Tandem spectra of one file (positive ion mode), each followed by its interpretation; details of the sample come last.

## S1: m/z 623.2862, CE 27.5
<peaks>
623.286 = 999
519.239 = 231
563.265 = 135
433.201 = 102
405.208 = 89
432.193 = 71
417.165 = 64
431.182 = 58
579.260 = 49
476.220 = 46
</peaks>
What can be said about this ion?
Best ion formula, uncertain: C36H39N4O6+. Confidence 0.51.

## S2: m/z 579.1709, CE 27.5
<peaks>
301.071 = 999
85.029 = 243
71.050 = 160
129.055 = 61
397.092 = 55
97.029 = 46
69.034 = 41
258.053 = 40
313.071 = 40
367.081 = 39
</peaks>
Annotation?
Tentatively COc1cc(O)c2c(=O)c(OC3OCC(O)C(O)C3OC3OC(C)C(O)C(O)C3O)c(-c3ccc(O)cc3)oc2c1 or a related isomer (C27H30O14, [M+H]+). Class: Flavonoids. Confidence 0.51.
Possible structures for C27H30O14 [M+H]+ (probability): COc1cc(O)c2c(=O)c(OC3OCC(O)C(O)C3OC3OC(C)C(O)C(O)C3O)c(-c3ccc(O)cc3)oc2c1 0.15; COc1cc(O)c2c(=O)c(OC3OC(CO)C(O)C3OC3OC(C)C(O)C(O)C3O)c(-c3ccc(O)cc3)oc2c1 0.09; none of these 0.76

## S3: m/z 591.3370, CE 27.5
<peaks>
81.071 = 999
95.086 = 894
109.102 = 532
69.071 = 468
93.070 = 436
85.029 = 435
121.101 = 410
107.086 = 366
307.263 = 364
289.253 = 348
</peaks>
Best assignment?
Low-mass fragments fit 121.101 C9H13+, 109.102 C8H13+, 107.086 C8H11+, 95.086 C7H11+, 93.070 C7H9+.

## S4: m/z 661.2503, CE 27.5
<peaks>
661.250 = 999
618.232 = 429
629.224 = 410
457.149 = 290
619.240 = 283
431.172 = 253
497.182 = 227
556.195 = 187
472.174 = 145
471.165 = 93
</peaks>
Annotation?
Candidate ion formulas, none certain: C34H37N4O10+ (score 0.09, explains 100%). Precursor loses CH4O to 629.224, C2H2O to 619.240.

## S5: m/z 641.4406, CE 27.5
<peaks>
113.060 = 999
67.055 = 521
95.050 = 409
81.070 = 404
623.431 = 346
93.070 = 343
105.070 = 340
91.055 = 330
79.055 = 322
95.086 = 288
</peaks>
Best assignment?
Precursor loses H2O to 623.431. Low-mass fragments fit 113.060 C6H9O2+, 105.070 C8H9+, 95.086 C7H11+, 95.050 C6H7O+, 93.070 C7H9+, 91.055 C7H7+. Often a marker: 91.055 (benzyl or tropylium); isomers are possible.

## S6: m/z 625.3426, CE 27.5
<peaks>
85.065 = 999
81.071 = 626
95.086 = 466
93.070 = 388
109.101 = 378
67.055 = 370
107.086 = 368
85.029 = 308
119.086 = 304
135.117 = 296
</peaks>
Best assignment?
Low-mass fragments fit 135.117 C10H15+, 119.086 C9H11+, 109.101 C8H13+, 107.086 C8H11+, 95.086 C7H11+, 93.070 C7H9+.

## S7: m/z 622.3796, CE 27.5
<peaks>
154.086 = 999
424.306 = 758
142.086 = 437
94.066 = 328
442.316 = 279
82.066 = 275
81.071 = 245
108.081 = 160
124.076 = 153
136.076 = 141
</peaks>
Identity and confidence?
Best ion formula, uncertain: C30H56NO12+. Confidence 0.63.

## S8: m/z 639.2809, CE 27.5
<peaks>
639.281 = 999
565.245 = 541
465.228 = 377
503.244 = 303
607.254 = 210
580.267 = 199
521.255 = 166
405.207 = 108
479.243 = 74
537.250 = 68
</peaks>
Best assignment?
Fragment formulas: 565.245 C33H33N4O5+, 537.250 C32H33N4O4+. Best ion formula, uncertain: C36H39N4O7+. Confidence 0.61.

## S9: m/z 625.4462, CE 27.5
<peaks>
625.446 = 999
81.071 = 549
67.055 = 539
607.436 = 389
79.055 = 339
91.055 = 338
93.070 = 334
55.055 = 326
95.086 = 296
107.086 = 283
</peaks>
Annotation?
Fragment formulas: 607.436 C39H59O5+, 81.071 C6H9+, 79.055 C6H7+, 67.055 C5H7+. Best ion formula, uncertain: C39H61O6+. Confidence 0.81.

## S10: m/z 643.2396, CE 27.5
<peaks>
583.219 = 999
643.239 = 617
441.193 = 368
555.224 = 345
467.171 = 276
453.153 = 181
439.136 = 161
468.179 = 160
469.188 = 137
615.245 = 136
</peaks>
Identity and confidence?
Fragment formulas: 583.219 C32H31N4O7+, 555.224 C31H31N4O6+, 469.188 C27H25N4O4+, 441.193 C26H25N4O3+. C34H35N4O9+; most likely C34H34N4O9 as [M+H]+. No structure assigned. Confidence 0.80.

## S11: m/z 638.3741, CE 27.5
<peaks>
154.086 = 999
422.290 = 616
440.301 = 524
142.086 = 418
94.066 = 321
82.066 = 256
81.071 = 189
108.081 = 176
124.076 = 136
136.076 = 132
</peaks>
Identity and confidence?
Low-mass fragments fit 154.086 C8H12NO2+, 142.086 C7H12NO2+, 136.076 C8H10NO+, 124.076 C7H10NO+, 108.081 C7H10N+, 94.066 C6H8N+.

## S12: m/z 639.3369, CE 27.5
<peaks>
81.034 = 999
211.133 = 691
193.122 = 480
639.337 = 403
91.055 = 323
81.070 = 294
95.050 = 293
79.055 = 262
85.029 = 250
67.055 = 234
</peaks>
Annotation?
Fragments: 211.133 C12H19O3+, 81.034 C5H5O+. Best ion formula, uncertain: C33H51O12+. Confidence 0.81.

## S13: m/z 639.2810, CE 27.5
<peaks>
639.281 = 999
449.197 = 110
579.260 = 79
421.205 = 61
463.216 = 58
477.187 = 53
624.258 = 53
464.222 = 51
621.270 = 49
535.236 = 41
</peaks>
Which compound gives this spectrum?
C36H39N4O7+; most likely C36H38N4O7 as [M+H]+. No structure assigned. Class: Tetrapyrroles and derivatives. Confidence 0.80.

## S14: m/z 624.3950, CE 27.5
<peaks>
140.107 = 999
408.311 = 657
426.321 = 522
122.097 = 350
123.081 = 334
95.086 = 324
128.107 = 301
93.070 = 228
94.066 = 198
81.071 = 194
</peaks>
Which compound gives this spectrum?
Best ion formula, uncertain: C30H58NO12+. Confidence 0.78.

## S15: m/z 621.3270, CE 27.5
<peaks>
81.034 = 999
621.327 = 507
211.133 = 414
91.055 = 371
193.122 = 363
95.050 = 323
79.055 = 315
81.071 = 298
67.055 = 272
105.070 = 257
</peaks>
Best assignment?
Low-mass fragments fit 105.070 C8H9+, 95.050 C6H7O+, 91.055 C7H7+. Often a marker: 91.055 (benzyl or tropylium); isomers are possible.

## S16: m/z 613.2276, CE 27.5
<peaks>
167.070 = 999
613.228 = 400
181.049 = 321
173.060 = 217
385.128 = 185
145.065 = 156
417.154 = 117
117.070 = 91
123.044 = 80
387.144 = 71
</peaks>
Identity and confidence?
Best ion formula, uncertain: C32H37O12+. Class: Furanoid lignans. Confidence 0.82.

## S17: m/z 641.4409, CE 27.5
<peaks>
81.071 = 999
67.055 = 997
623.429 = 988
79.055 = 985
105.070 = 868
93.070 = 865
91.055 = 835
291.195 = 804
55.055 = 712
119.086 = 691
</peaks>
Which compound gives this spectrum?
Low-mass fragments fit 119.086 C9H11+, 105.070 C8H9+, 93.070 C7H9+, 91.055 C7H7+. Often a marker: 91.055 (benzyl or tropylium); isomers are possible.

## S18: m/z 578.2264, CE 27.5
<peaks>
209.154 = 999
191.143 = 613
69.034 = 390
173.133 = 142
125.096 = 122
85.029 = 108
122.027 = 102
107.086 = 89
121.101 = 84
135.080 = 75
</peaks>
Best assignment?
Low-mass fragments fit 173.133 C13H17+, 135.080 C9H11O+, 125.096 C8H13O+, 121.101 C9H13+, 107.086 C8H11+.

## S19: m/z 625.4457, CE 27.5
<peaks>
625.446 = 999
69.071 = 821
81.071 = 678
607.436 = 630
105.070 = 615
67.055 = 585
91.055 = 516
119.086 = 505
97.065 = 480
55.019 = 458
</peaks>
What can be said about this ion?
Best ion formula, uncertain: C39H61O6+. Confidence 0.81.

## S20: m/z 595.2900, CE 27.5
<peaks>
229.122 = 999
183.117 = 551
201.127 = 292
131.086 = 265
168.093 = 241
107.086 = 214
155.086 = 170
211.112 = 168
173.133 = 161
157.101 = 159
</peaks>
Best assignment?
Best ion formula, uncertain: C34H43O9+. Confidence 0.63.

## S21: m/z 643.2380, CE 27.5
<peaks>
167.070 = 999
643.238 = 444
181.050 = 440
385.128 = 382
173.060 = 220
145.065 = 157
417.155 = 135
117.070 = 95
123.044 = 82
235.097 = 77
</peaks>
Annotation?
C33H39O13+; most likely C33H38O13 as [M+H]+. No structure assigned. Class: Furanoid lignans. Confidence 0.74.

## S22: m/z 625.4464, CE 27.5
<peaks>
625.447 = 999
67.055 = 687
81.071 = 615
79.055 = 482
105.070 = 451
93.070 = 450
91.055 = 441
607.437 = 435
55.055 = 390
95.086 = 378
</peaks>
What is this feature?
Best ion formula, uncertain: C39H61O6+. Confidence 0.81.

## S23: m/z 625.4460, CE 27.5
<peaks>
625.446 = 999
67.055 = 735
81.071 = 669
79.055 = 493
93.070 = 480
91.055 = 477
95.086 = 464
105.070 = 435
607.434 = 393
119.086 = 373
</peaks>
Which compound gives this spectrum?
Best ion formula, uncertain: C39H61O6+. Confidence 0.81.

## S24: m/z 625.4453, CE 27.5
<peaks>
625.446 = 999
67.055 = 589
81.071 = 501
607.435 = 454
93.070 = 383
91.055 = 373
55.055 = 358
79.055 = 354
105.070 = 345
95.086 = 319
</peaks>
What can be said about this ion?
Peaks explained: 607.435 C39H59O5+, 93.070 C7H9+, 91.055 C7H7+, 81.071 C6H9+, 67.055 C5H7+, 55.055 C4H7+. Best ion formula, uncertain: C39H61O6+. Confidence 0.81.

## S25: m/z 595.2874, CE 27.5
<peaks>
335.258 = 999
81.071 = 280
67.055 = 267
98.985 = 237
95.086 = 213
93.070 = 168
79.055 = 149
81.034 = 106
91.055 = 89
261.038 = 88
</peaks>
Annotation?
A weak lead: LPI 18:3, C27H47O12P, [M+H]+. Confidence 0.64.

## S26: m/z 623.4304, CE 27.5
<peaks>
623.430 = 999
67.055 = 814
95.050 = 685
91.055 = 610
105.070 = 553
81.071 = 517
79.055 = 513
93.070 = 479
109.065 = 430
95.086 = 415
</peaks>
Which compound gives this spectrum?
Main product ions: 95.050 C6H7O+, 67.055 C5H7+. Best ion formula, uncertain: C39H59O6+. Confidence 0.79.

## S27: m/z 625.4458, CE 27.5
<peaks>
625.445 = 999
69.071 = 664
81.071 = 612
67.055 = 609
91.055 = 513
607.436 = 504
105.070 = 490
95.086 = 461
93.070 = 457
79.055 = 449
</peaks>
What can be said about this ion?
Best ion formula, uncertain: C39H61O6+. Confidence 0.81.

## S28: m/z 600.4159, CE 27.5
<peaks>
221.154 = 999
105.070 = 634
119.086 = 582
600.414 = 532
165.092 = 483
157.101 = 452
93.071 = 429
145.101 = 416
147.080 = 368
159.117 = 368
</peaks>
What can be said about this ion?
Low-mass fragments fit 165.092 C10H13O2+, 159.117 C12H15+, 145.101 C11H13+, 119.086 C9H11+, 105.070 C8H9+.

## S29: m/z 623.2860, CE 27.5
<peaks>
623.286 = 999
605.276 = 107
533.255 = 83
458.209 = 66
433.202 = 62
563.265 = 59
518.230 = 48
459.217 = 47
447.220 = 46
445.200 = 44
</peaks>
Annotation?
Best ion formula, uncertain: C36H39N4O6+. Confidence 0.63.

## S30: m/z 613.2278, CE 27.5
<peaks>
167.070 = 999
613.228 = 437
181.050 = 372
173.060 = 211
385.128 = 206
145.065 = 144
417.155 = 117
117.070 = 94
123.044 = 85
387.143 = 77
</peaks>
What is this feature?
Best ion formula, uncertain: C32H37O12+. Class: Furanoid lignans. Confidence 0.82.

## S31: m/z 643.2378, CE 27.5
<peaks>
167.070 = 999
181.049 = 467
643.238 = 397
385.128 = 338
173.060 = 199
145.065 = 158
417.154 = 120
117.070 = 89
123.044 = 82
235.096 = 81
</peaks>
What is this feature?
Fragments: 417.154 C22H25O8+, 385.128 C21H21O7+, 181.049 C9H9O4+, 173.060 C11H9O2+, 167.070 C9H11O3+, 145.065 C10H9O+. C33H39O13+; most likely C33H38O13 as [M+H]+. No structure assigned. Class: Furanoid lignans. Confidence 0.74.

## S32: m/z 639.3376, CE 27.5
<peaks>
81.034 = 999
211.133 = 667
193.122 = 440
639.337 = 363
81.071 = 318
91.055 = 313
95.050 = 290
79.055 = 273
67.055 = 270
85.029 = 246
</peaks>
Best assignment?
Assigned ions: 211.133 C12H19O3+, 81.034 C5H5O+. Best ion formula, uncertain: C33H51O12+. Confidence 0.81.

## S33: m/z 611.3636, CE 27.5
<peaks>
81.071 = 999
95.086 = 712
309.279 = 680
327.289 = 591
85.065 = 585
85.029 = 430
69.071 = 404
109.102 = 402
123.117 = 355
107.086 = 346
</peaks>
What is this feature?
Best ion formula, uncertain: C29H55O13+. Confidence 0.64.

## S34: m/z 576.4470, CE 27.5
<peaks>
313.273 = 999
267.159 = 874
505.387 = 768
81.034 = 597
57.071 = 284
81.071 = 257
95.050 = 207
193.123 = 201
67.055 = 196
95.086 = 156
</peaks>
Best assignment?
Fragments: 313.273 C19H37O3+, 267.159 C15H23O4+, 95.050 C6H7O+, 81.071 C6H9+, 81.034 C5H5O+, 57.071 C4H9+. Best ion formula, uncertain: C31H62NO8+.

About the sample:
Study organism: Liriodendron chinense
Acquired on: Q Exactive
Dataset: Reference metabolome of Liriodendron chinense, several tissues, redundant spectra removed
